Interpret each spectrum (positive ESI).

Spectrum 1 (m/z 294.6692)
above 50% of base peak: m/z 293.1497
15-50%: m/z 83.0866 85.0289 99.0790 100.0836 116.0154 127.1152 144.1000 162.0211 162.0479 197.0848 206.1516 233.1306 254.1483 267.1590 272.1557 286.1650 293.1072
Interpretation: Fragments with one fitting formula: 85.0289 C4H5O2+, 83.0866 C6H11+. RT = 199 s

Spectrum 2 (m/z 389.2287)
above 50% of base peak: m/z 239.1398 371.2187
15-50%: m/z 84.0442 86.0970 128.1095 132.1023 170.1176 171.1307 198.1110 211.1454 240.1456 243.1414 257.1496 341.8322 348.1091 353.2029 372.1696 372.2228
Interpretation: Neutral losses: H2O to 371.2187. Fragments with one fitting formula: 86.0970 C5H12N+. Often a marker: 86.0970 (leucine or isoleucine immonium); isomers are possible. RT = 199 s

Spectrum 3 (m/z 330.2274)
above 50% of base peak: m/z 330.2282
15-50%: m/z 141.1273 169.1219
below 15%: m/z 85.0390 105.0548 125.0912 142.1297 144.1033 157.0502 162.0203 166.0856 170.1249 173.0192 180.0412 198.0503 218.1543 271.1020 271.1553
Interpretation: Tentative composition C17H32NO5+. Likely class: Fatty Acyls. (p = 0.67). RT = 200 s.
Peak formulas, by exact mass: 105.0548 = C4H9O3+; 141.1273 = C9H17O+; 144.1033 = C7H14NO2+; 157.0502 = C7H9O4+; 166.0856 = C9H12NO2+; 169.1219 = C10H17O2+; 218.1543 = C14H20NO+; 271.1553 = C14H23O5+; 330.2282 = precursor

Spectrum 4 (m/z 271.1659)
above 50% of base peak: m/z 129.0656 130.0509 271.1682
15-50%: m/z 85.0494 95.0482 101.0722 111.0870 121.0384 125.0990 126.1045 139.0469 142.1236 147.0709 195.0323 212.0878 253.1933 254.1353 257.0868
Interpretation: C13H23N2O4+; most likely C13H22N2O4 as [M+H]+. No structure assigned. This scan alone may not settle the call. (p = 0.77). RT = 201 s.
Peak formulas, by exact mass: 95.0482 = C6H7O+; 101.0722 = C4H9N2O+; 121.0384 = C6H5N2O+; 129.0656 = C5H9N2O2+; 130.0509 = C5H8NO3+; 142.1236 = C8H16NO+; 271.1682 = precursor

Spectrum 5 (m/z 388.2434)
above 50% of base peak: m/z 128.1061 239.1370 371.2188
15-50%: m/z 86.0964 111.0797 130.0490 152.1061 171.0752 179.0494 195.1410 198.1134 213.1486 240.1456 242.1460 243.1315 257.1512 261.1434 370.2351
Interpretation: Tentative composition C18H34N3O6+. (p = 0.81). RT = 202 s.
Peak formulas, by exact mass: 86.0964 = C5H12N+; 111.0797 = C7H11O+; 128.1061 = C7H14NO+; 130.0490 = C5H8NO3+; 152.1061 = C9H14NO+; 171.0752 = C7H11N2O3+; 179.0494 = C13H7O+; 198.1134 = C10H16NO3+; 213.1486 = C12H21O3+; 240.1456 = C9H22NO6+; 243.1315 = C11H19N2O4+; 261.1434 = C11H21N2O5+; 370.2351 = C18H32N3O5+; 371.2188 = C18H31N2O6+

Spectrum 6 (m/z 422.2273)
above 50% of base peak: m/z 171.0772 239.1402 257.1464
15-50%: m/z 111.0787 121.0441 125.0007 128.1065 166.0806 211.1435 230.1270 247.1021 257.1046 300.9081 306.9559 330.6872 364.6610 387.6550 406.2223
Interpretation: Not annotated. RT = 206 s

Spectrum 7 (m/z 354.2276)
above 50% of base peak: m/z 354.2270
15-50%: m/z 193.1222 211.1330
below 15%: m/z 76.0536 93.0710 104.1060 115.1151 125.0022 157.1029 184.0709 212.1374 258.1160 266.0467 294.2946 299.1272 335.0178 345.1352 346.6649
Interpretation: Tentative composition C19H32NO5+. (p = 0.57). RT = 207 s.
Peak formulas, by exact mass: 93.0710 = C7H9+; 104.1060 = C5H14NO+; 157.1029 = C12H13+; 193.1222 = C12H17O2+; 211.1330 = C12H19O3+; 354.2270 = precursor

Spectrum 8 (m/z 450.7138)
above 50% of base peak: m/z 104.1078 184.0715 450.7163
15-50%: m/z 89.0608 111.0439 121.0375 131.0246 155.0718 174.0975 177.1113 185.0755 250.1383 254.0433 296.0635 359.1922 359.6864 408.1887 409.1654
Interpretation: Fragments with one fitting formula: 104.1078 C5H14NO+, 89.0608 C4H9O2+. Often a marker: 104.1078 (choline), 89.0608 (polyethylene glycol unit); isomers are possible. RT = 208 s

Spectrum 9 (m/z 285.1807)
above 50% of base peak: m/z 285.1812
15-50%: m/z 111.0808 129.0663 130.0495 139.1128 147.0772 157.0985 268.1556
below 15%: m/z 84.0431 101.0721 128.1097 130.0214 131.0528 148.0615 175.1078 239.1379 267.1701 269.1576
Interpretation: C14H25N2O4+; most likely C14H24N2O4 as [M+H]+. No structure assigned. (p = 0.83). RT = 213 s.
Peak formulas, by exact mass: 84.0431 = C4H6NO+; 101.0721 = C4H9N2O+; 111.0808 = C7H11O+; 129.0663 = C5H9N2O2+; 130.0495 = C5H8NO3+; 139.1128 = C9H15O+; 147.0772 = C5H11N2O3+; 148.0615 = C5H10NO4+; 157.0985 = C7H13N2O2+; 175.1078 = C7H15N2O3+; 239.1379 = C12H19N2O3+; 267.1701 = C14H23N2O3+; 268.1556 = C14H22NO4+; 285.1812 = precursor

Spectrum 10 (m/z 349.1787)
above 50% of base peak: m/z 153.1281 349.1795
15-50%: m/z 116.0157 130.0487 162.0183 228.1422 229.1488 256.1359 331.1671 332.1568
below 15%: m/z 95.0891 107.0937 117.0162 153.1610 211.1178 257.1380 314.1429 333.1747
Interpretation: Tentative composition C15H29N2O5S+. (p = 0.79). RT = 213 s.
Peak formulas, by exact mass: 116.0157 = C4H6NOS+; 130.0487 = C5H8NO3+; 153.1281 = C10H17O+; 228.1422 = C12H22NOS+; 256.1359 = C13H22NO2S+; 257.1380 = C13H21O5+; 314.1429 = C15H24NO4S+; 331.1671 = C15H27N2O4S+; 349.1795 = precursor
Candidates for C15H28N2O5S [M+H]+, with the chance of each: 11% CCCCCCCC(O)CC(=O)NC(CS)C(=O)NCC(=O)O (in silico); 3% CCCCCCC(O)C(CC=O)SCC(N)C(=O)NCC(=O)O (in silico); 86% not listed

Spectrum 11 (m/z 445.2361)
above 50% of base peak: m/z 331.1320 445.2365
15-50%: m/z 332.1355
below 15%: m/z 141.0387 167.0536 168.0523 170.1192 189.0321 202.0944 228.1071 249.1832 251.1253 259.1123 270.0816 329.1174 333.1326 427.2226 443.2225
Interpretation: Candidate ion formulas, none certain: C21H37N2O6S+, score 0.18. RT = 216 s

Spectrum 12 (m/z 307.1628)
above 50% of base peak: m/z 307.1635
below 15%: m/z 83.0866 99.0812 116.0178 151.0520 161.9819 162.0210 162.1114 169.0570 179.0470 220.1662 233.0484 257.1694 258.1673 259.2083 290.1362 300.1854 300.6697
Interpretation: The ion is C14H24N2NaO4+. This ion alone may not settle the call. RT = 216 s

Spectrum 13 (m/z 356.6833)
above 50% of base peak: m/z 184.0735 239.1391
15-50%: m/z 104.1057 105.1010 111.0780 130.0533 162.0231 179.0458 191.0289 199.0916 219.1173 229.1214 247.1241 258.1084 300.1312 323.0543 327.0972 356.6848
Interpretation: Fragments with one fitting formula: 105.1010 C4H13N2O+, 104.1057 C5H14NO+. Often a marker: 104.1057 (choline); isomers are possible. RT = 216 s

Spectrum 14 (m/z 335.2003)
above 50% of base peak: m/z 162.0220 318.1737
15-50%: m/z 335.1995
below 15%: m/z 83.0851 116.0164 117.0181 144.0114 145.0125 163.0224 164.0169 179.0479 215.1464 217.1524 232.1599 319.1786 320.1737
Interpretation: Tentative composition C15H31N2O4S+. (p = 0.53). RT = 218 s.
Peak formulas, by exact mass: 116.0164 = C4H6NOS+; 144.0114 = C5H6NO2S+; 162.0220 = C5H8NO3S+; 215.1464 = C12H23OS+; 318.1737 = C15H28NO4S+; 335.1995 = precursor

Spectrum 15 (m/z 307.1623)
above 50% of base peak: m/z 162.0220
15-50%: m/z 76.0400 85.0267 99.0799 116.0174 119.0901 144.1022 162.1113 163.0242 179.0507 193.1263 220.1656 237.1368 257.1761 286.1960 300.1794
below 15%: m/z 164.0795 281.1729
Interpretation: Tentative composition C14H24N2NaO4+. This ion alone may not settle the call. RT = 218 s

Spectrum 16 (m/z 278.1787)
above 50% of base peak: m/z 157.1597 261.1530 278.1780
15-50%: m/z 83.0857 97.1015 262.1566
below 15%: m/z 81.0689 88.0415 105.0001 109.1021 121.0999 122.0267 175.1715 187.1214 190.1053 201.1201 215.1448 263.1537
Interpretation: C13H28NO3S+; most likely C13H27NO3S as [M+H]+. No structure assigned. Likely class: Carboxylic acids and derivatives. (p = 0.84). RT = 219 s.
Peak formulas, by exact mass: 81.0689 = C6H9+; 83.0857 = C6H11+; 97.1015 = C7H13+; 105.0001 = C3H5O2S+; 109.1021 = C8H13+; 121.0999 = C9H13+; 122.0267 = C3H8NO2S+; 157.1597 = C10H21O+; 215.1448 = C12H23OS+; 261.1530 = C13H25O3S+; 278.1780 = precursor
Candidates for C13H27NO3S [M+H]+, with the chance of each: 45% 2-amino-3-(10-hydroxydecylsulfanyl)propanoic acid, NC(CSCCCCCCCCCCO)C(=O)O; 3% CCCCCCCC(CCO)SCC(N)C(=O)O (in silico); 3% NC(CS)C(=O)OCCCCCCCCCCO (in silico); 49% not listed

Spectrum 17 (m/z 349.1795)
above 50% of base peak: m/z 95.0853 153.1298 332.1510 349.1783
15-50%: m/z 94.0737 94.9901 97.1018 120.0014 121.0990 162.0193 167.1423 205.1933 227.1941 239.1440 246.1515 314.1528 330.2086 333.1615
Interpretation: Tentative composition C15H29N2O5S+. This scan alone may not settle the call. (p = 0.77). RT = 221 s.
Peak formulas, by exact mass: 95.0853 = C7H11+; 97.1018 = C7H13+; 121.0990 = C4H13N2O2+; 167.1423 = C11H19O+; 205.1933 = C10H25N2O2+; 332.1510 = C15H26NO5S+; 349.1783 = precursor

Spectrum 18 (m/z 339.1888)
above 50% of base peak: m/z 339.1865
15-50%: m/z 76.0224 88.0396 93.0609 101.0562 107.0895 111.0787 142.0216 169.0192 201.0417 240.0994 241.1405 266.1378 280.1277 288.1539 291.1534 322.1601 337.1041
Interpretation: Tentative composition C15H28N2NaO5+. This ion alone may not settle the call. RT = 222 s

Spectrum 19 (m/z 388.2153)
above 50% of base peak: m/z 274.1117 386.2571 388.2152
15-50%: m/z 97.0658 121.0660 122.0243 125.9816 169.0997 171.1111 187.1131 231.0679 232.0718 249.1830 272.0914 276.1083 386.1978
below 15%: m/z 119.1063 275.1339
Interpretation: Tentative composition C19H34NO5S+. This scan alone may not settle the call. RT = 222 s

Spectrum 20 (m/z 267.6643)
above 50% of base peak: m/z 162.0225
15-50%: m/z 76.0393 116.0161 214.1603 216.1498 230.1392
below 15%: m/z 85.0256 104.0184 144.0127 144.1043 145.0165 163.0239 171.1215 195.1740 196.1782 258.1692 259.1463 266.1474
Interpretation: No annotation. RT = 226 s

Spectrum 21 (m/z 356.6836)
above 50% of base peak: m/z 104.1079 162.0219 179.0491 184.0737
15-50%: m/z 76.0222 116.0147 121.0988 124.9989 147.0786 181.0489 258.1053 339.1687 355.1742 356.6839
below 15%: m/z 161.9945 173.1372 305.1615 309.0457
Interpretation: Fragments with one fitting formula: 104.1079 C5H14NO+. Often a marker: 104.1079 (choline); isomers are possible. RT = 227 s

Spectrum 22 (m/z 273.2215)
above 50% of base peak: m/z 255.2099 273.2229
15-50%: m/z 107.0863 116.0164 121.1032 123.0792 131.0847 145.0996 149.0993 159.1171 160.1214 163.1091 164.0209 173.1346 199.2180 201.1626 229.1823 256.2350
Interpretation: The ion is C19H29O+. RT = 227 s

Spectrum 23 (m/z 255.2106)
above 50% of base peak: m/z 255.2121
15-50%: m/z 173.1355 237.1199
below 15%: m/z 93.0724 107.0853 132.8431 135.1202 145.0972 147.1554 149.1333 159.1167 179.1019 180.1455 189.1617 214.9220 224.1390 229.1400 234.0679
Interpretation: Tentative composition C19H27+. This ion alone may not settle the call. RT = 227 s

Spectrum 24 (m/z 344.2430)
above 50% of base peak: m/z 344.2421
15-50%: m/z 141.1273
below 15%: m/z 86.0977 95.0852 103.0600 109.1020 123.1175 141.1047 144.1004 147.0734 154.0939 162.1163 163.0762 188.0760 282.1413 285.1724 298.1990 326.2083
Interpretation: Tentative composition C18H34NO5+. This scan alone may not settle the call. RT = 228 s

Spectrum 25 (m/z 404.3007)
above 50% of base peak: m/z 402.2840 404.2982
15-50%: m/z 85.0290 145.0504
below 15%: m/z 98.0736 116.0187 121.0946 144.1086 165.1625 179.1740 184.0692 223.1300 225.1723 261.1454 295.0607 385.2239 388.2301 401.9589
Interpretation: Candidate ion formulas, none certain: C21H42NO6+, score 0.27. Fragments with one fitting formula: 85.0290 C4H5O2+. RT = 228 s

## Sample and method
Source: Homo sapiens
Mass spectrometer: maXis
Sample: method: reverse phase C18, positive ESI, Maxis Impact II; material: skin swab, armpit; clinical group: healthy; time: Week 7
Data set: Lululemon clothes study
Keywords: clothes, beauty
